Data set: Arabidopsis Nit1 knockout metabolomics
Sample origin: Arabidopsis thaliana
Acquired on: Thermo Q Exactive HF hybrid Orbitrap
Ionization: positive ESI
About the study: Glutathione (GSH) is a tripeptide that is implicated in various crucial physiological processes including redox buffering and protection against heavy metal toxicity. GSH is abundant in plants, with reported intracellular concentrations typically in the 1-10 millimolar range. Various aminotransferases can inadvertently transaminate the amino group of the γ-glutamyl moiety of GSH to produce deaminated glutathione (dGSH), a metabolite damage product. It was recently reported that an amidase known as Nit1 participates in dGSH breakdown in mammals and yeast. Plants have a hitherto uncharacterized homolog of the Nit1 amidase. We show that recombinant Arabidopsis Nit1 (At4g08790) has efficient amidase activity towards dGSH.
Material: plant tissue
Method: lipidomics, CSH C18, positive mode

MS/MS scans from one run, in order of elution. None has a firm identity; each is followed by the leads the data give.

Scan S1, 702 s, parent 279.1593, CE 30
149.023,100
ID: Tentatively Dibutyl phthalate, CCCCOC(=O)c1ccccc1C(=O)OCCCC or a related isomer (C16H22O4, [M+H]+). Class: Benzene and substituted derivatives.
Possible structures for C16H22O4 [M+H]+ (probability): Dibutyl phthalate, CCCCOC(=O)c1ccccc1C(=O)OCCCC: 44%; Diisobutyl phthalate, CC(C)COC(=O)c1ccccc1C(=O)OCC(C)C: 7%; Octyl hydrogen phthalate, CCCCCCCCOC(=O)c1ccccc1C(=O)O: 6%; none of these: 43%
Annotated peaks: 149.023 C8H5O3+

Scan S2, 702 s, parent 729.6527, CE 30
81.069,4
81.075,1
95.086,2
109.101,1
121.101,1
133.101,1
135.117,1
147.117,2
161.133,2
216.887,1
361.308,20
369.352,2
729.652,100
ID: A weak lead: CE 22:1, C49H86O2, [M+Na]+.
Annotated peaks: 729.652 precursor; 369.352 C27H45+; 361.308 C22H42NaO2+; 161.133 C12H17+; 147.117 C11H15+; 135.117 C10H15+; 133.101 C10H13+; 121.101 C9H13+; 109.101 C8H13+; 95.086 C7H11+; 81.069 C6H9+

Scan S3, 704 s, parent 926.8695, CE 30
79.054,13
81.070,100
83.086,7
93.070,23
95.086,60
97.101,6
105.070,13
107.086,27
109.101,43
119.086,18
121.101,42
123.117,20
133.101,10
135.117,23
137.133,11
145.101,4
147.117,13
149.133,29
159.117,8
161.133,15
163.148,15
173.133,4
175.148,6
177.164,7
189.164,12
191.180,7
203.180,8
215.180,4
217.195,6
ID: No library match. No confident formula. By mass alone: 163.148 C12H19+, 161.133 C12H17+, 159.117 C12H15+, 149.133 C11H17+, 147.117 C11H15+, 137.133 C10H17+, 135.117 C10H15+, 133.101 C10H13+, 123.117 C9H15+, 121.101 C9H13+, 119.086 C9H11+, 109.101 C8H13+, 107.086 C8H11+, 105.070 C8H9+, 97.101 C7H13+, 95.086 C7H11+, 93.070 C7H9+, 83.086 C6H11+, 81.070 C6H9+, 79.054 C6H7+.

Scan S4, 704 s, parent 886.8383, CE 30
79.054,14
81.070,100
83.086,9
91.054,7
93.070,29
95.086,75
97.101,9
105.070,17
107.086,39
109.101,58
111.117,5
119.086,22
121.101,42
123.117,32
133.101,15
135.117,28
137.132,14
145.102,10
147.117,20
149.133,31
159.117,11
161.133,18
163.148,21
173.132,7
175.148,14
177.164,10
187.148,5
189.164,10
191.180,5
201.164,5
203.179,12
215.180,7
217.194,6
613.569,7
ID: Best ion formula, uncertain: C61H108NO2+.
Annotated peaks: 217.194 C16H25+; 215.180 C16H23+; 203.179 C15H23+; 201.164 C15H21+; 191.180 C14H23+; 189.164 C14H21+; 187.148 C14H19+; 177.164 C13H21+; 175.148 C13H19+; 173.132 C13H17+; 163.148 C12H19+; 161.133 C12H17+; 159.117 C12H15+; 149.133 C11H17+; 147.117 C11H15+; 145.102 C11H13+; 137.132 C10H17+; 135.117 C10H15+; 133.101 C10H13+; 123.117 C9H15+; 121.101 C9H13+; 119.086 C9H11+; 111.117 C8H15+; 109.101 C8H13+; 107.086 C8H11+; 105.070 C8H9+; 97.101 C7H13+; 95.086 C7H11+; 93.070 C7H9+; 91.054 C7H7+; 83.086 C6H11+; 81.070 C6H9+; 79.054 C6H7+

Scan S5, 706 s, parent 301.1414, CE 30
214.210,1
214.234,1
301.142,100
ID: Composition C16H22NaO4+; not identified further. This ion alone may not settle the call.

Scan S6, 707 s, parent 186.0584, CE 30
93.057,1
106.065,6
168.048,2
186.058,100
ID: Best ion formula, uncertain: C8H12NO2S+. The call may need more than this one scan.
Annotated peaks: 186.058 precursor; 168.048 C8H10NOS+ (H2O lost); 106.065 C7H8N+ (CH4O2S lost); 93.057 C6H7N+•

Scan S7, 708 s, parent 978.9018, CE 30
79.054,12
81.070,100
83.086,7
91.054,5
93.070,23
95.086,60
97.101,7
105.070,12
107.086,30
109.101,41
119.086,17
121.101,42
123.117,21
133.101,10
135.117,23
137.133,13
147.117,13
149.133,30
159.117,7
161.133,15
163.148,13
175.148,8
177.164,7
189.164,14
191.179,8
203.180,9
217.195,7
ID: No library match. No confident formula. By mass alone: 163.148 C12H19+, 161.133 C12H17+, 159.117 C12H15+, 149.133 C11H17+, 147.117 C11H15+, 137.133 C10H17+, 135.117 C10H15+, 133.101 C10H13+, 123.117 C9H15+, 121.101 C9H13+, 119.086 C9H11+, 109.101 C8H13+, 107.086 C8H11+, 105.070 C8H9+, 97.101 C7H13+, 95.086 C7H11+, 93.070 C7H9+, 83.086 C6H11+, 81.070 C6H9+, 79.054 C6H7+.

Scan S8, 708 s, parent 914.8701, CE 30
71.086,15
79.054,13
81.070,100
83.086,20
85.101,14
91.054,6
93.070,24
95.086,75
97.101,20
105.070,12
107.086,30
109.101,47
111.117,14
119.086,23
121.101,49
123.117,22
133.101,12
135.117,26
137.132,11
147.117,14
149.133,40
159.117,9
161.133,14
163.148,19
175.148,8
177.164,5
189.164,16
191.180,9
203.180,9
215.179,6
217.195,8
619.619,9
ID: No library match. No confident formula. By mass alone: 163.148 C12H19+, 161.133 C12H17+, 159.117 C12H15+, 149.133 C11H17+, 147.117 C11H15+, 137.132 C10H17+, 135.117 C10H15+, 133.101 C10H13+, 123.117 C9H15+, 121.101 C9H13+, 119.086 C9H11+, 111.117 C8H15+, 109.101 C8H13+, 107.086 C8H11+, 105.070 C8H9+, 97.101 C7H13+, 95.086 C7H11+, 93.070 C7H9+, 91.054 C7H7+, 85.101 C6H13+, 83.086 C6H11+, 81.070 C6H9+, 79.054 C6H7+, 71.086 C5H11+.
